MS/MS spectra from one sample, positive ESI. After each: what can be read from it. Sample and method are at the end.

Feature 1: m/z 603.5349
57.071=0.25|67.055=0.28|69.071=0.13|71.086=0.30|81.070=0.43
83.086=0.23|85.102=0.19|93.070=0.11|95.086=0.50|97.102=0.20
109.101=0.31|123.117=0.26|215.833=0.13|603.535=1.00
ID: C39H71O4+; most likely C39H72O5 as [M+H-H2O]+. No structure assigned. Likely class: Glycerolipids. Confidence 0.86. RT 1507 s.
Peak assignments: m/z 603.535 C39H71O4+ precursor | m/z 123.117 C9H15+ | m/z 109.101 C8H13+ | m/z 97.102 C7H13+ | m/z 95.086 C7H11+ | m/z 93.070 C7H9+ | m/z 85.102 C6H13+ | m/z 83.086 C6H11+ | m/z 81.070 C6H9+ | m/z 71.086 C5H11+ | m/z 69.071 C5H9+ | m/z 67.055 C5H7+ | m/z 57.071 C4H9+

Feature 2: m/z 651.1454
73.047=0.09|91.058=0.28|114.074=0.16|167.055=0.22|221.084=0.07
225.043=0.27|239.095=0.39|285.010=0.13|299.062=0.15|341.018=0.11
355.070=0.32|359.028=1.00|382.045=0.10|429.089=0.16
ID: Reads as siloxane background ion. Confidence 0.95. RT 1508 s.

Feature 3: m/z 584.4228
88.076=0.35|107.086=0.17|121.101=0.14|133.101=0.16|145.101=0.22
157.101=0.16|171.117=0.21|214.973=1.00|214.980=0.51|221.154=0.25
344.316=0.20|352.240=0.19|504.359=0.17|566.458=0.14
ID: By mass alone: 171.117 C13H15+, 157.101 C12H13+, 145.101 C11H13+, 133.101 C10H13+, 121.101 C9H13+, 107.086 C8H11+, 88.076 C4H10NO+. RT 1508 s.

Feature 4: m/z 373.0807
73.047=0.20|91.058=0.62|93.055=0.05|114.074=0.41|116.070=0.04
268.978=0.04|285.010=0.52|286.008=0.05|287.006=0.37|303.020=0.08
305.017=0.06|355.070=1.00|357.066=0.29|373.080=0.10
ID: Reads as siloxane background ion. Confidence 0.95. RT 1508 s.

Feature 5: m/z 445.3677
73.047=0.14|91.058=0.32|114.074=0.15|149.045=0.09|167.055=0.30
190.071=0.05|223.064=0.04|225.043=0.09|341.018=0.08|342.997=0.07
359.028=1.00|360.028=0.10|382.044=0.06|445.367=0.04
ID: Reads as siloxane background ion. Confidence 0.95. RT 1509 s.

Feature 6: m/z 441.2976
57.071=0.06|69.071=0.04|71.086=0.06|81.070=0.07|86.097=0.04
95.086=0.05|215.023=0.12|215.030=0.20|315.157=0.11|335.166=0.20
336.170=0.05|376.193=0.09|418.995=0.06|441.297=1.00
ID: By mass alone: 95.086 C7H11+, 86.097 C5H12N+, 81.070 C6H9+, 71.086 C5H11+, 69.071 C5H9+, 57.071 C4H9+. RT 1509 s.

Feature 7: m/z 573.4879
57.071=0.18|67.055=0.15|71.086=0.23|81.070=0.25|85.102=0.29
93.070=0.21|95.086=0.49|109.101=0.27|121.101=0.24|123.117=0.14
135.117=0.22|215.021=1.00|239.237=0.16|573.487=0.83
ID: Tentative composition C37H65O4+. Confidence 0.77. RT 1509 s.
Peak assignments: m/z 573.487 C37H65O4+ precursor | m/z 239.237 C16H31O+ | m/z 135.117 C10H15+ | m/z 123.117 C9H15+ | m/z 121.101 C9H13+ | m/z 109.101 C8H13+ | m/z 95.086 C7H11+ | m/z 93.070 C7H9+ | m/z 85.102 C6H13+ | m/z 81.070 C6H9+ | m/z 71.086 C5H11+ | m/z 67.055 C5H7+ | m/z 57.071 C4H9+

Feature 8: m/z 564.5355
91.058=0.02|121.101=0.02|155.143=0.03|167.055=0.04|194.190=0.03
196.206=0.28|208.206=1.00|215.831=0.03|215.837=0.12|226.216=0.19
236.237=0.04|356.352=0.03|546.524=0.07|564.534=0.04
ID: C36H70NO3+; most likely C36H69NO3 as [M+H]+. No structure assigned. Likely class: Sphingolipids. Confidence 0.96. RT 1516 s.
Peak assignments: m/z 564.534 C36H70NO3+ precursor | m/z 546.524 C36H68NO2+ | m/z 236.237 C16H30N+ | m/z 226.216 C14H28NO+ | m/z 208.206 C14H26N+ | m/z 196.206 C13H26N+

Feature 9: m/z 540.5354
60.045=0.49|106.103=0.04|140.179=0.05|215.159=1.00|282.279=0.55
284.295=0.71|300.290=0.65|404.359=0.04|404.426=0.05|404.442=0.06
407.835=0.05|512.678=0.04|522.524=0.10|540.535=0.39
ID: Mass differences fit H2O to 522.524. By mass alone: 60.045 C2H6NO+. RT 1517 s.

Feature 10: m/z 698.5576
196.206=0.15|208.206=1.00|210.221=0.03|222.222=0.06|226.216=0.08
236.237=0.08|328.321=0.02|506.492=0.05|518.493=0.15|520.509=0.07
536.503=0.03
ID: Tentatively the lipid HexCer 34:2;O2 (C40H75NO8, [M+H]+). Confidence 0.51. RT 1519 s.
Peak assignments: m/z 520.509 C34H66NO2+ | m/z 518.493 C34H64NO2+ | m/z 506.492 C33H64NO2+ | m/z 236.237 C16H30N+ | m/z 226.216 C14H28NO+ | m/z 222.222 C15H28N+ | m/z 208.206 C14H26N+ | m/z 196.206 C13H26N+

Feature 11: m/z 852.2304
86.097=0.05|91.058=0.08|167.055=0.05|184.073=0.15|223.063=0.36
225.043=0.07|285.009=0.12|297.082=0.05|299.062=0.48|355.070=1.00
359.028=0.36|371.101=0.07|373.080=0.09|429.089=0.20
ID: Reads as siloxane background ion. Confidence 0.95. RT 1522 s.

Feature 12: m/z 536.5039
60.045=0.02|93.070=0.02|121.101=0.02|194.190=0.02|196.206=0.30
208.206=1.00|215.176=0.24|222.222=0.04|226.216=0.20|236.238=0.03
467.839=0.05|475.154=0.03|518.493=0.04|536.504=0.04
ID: Tentatively the lipid Cer 34:2;O2 (C34H65NO3, [M+H]+). Confidence 0.57. RT 1523 s.
Peak assignments: m/z 536.504 C34H66NO3+ precursor | m/z 518.493 C34H64NO2+ | m/z 226.216 C14H28NO+ | m/z 222.222 C15H28N+ | m/z 208.206 C14H26N+ | m/z 196.206 C13H26N+

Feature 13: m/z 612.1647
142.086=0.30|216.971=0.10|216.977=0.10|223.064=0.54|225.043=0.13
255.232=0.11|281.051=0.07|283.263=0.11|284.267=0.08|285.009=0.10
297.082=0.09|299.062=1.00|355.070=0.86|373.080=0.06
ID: Reads as siloxane background ion. Confidence 0.95. RT 1528 s.

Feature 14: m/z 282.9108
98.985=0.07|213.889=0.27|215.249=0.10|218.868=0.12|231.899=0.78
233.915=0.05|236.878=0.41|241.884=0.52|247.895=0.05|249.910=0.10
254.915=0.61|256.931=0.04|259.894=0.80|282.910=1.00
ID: Reads as inorganic or metal-containing ion. Confidence 0.80. RT 1528 s.

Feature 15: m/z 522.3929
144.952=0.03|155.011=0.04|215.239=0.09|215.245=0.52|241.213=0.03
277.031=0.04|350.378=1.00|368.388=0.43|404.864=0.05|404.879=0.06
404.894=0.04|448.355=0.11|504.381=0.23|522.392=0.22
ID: Tentatively the lipid LPE O-22:1 (C27H56NO6P, [M+H]+). Confidence 0.86. RT 1529 s.
Peak assignments: m/z 522.392 C27H57NO6P+ precursor | m/z 504.381 C27H55NO5P+ | m/z 448.355 C24H51NO4P+ | m/z 368.388 C24H50NO+ | m/z 350.378 C24H48N+

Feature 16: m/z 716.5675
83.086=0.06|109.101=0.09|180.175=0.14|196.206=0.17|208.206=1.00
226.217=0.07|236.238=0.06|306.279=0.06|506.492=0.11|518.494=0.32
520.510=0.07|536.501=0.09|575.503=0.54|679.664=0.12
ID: Probably HexCer 34:1;O3, C40H77NO9, as [M+H]+. Confidence 0.81. RT 1531 s.
Peak assignments: m/z 575.503 C37H67O4+ | m/z 520.510 C34H66NO2+ | m/z 518.494 C34H64NO2+ | m/z 506.492 C33H64NO2+ | m/z 306.279 C20H36NO+ | m/z 236.238 C16H30N+ | m/z 226.217 C14H28NO+ | m/z 208.206 C14H26N+ | m/z 196.206 C13H26N+ | m/z 180.175 C12H22N+ | m/z 109.101 C8H13+ | m/z 83.086 C6H11+

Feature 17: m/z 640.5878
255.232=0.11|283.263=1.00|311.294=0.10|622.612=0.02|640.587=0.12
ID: Tentative composition C39H78NO5+. RT 1532 s.
Peak assignments: m/z 640.587 C39H78NO5+ precursor | m/z 311.294 C20H39O2+ | m/z 283.263 C18H35O2+ | m/z 255.232 C16H31O2+

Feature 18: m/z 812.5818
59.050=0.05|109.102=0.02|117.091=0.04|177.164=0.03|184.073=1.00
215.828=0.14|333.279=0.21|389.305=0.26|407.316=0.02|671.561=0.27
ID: Tentative composition C45H83NO9P+. Confidence 0.77. RT 1533 s.
Peak assignments: m/z 671.561 C43H75O5+ | m/z 389.305 C25H41O3+ | m/z 333.279 C22H37O2+ | m/z 184.073 C5H15NO4P+ | m/z 59.050 C3H7O+

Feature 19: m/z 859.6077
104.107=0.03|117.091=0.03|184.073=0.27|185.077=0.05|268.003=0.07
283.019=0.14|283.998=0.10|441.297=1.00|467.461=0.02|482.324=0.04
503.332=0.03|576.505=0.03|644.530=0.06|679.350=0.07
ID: Tentatively Diisononyl phthalate, CC(C)CCCCCCOC(=O)c1ccccc1C(=O)OCCCCCCC(C)C or a related isomer (C26H42O4, [2M+Na]+). Likely class: Benzene and substituted derivatives. This ion alone may not settle the call. Confidence 0.54. RT 1534 s.
Peak assignments: m/z 441.297 C26H42NaO4+ | m/z 184.073 C9H12O4+•

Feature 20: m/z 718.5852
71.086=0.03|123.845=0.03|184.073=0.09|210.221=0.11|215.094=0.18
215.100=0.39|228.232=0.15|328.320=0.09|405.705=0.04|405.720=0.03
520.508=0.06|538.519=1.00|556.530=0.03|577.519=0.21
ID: C40H80NO9+; most likely C40H79NO9 as [M+H]+. No structure assigned. Confidence 0.81. RT 1540 s.
Peak assignments: m/z 577.519 C37H69O4+ | m/z 538.519 C34H68NO3+ | m/z 520.508 C34H66NO2+ | m/z 328.320 C20H42NO2+ | m/z 228.232 C14H30NO+ | m/z 215.094 C13H13NO2+• | m/z 210.221 C14H28N+

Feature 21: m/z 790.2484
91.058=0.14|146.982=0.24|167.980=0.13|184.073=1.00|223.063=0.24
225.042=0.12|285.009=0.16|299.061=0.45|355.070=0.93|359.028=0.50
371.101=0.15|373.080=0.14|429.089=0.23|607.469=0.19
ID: Unassigned. RT 1548 s.

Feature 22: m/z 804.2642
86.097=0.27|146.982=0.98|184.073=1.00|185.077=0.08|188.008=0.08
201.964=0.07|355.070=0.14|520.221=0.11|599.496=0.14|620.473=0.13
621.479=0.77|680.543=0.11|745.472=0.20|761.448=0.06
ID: By mass alone: 86.097 C5H12N+. RT 1548 s.

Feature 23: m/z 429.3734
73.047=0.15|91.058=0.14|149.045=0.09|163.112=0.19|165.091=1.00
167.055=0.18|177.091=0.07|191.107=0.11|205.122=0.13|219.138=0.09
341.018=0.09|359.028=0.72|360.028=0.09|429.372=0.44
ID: Tentative composition C29H49O2+. Confidence 0.58. RT 1553 s.
Peak assignments: m/z 429.372 C29H49O2+ precursor | m/z 219.138 C14H19O2+ | m/z 205.122 C13H17O2+ | m/z 191.107 C12H15O2+ | m/z 177.091 C11H13O2+ | m/z 165.091 C10H13O2+ | m/z 163.112 C11H15O+
Possible structures (probability): Cc1c(C)c2c(c(C)c1O)C=CC(C)(CCCC(C)CCCC(C)CCCC(C)C)O2 as [M+H]+ 14% | Cc1c(C)c2c(c(C)c1O)CCC(C)(CCCC(C)CCCC(C)CCCC(C)(C)O)O2 as [M+H-H2O]+ 9% | none of these 77%

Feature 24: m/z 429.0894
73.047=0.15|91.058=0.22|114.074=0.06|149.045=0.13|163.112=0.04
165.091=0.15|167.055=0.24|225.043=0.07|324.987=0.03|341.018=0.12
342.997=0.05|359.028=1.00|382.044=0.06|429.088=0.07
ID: Reads as siloxane background ion. Confidence 0.95. RT 1554 s.

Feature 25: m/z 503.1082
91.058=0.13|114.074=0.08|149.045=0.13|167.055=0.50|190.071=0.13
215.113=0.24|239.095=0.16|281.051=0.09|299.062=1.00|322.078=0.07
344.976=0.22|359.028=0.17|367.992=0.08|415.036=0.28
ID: Reads as siloxane background ion. Confidence 0.95. RT 1554 s.

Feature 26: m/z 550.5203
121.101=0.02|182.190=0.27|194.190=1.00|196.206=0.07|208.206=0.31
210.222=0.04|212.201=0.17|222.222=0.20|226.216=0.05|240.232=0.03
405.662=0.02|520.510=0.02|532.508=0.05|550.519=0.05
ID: C35H68NO3+; most likely C35H67NO3 as [M+H]+. No structure assigned. Likely class: Sphingolipids. Confidence 0.97. RT 1554 s.
Peak assignments: m/z 550.519 C35H68NO3+ precursor | m/z 532.508 C35H66NO2+ | m/z 226.216 C14H28NO+ | m/z 222.222 C15H28N+ | m/z 212.201 C13H26NO+ | m/z 210.222 C14H28N+ | m/z 208.206 C14H26N+ | m/z 196.206 C13H26N+ | m/z 194.190 C13H24N+ | m/z 182.190 C12H24N+

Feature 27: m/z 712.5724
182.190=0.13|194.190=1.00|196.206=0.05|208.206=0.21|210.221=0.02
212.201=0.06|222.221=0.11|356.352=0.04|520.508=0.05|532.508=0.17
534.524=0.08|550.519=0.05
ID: Tentatively the lipid HexCer 35:2;O2 (C41H77NO8, [M+H]+). Confidence 0.65. RT 1556 s.
Peak assignments: m/z 550.519 C35H68NO3+ | m/z 534.524 C35H68NO2+ | m/z 532.508 C35H66NO2+ | m/z 520.508 C34H66NO2+ | m/z 222.221 C15H28N+ | m/z 212.201 C13H26NO+ | m/z 208.206 C14H26N+ | m/z 196.206 C13H26N+ | m/z 194.190 C13H24N+ | m/z 182.190 C12H24N+

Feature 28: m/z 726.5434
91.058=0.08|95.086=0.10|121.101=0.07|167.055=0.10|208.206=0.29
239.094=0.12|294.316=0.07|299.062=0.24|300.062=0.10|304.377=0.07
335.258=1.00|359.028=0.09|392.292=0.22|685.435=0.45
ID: C41H77NO7P+; most likely C41H76NO7P as [M+H]+. No structure assigned. Likely class: Glycerophospholipids. Confidence 0.95. RT 1557 s.
Peak assignments: m/z 392.292 C20H43NO4P+ | m/z 335.258 C21H35O3+ | m/z 294.316 C20H40N+ | m/z 239.094 C15H13NO2+• | m/z 208.206 C14H26N+ | m/z 121.101 C9H13+ | m/z 95.086 C7H11+

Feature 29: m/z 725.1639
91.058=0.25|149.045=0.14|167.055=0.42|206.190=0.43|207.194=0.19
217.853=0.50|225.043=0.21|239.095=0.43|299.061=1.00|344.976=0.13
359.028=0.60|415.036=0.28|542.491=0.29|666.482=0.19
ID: Unknown. RT 1557 s.

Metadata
Sample origin: Euploea core
Mass spectrometer: Q Exactive
Study design: Untargeted metabolomics of a gut segment (midgut, MG1) from the butterfly Euploea core.
Dataset: Euploeacore ECMG1gutsegment untargeted mzxml
Tags: euploea core
Accession: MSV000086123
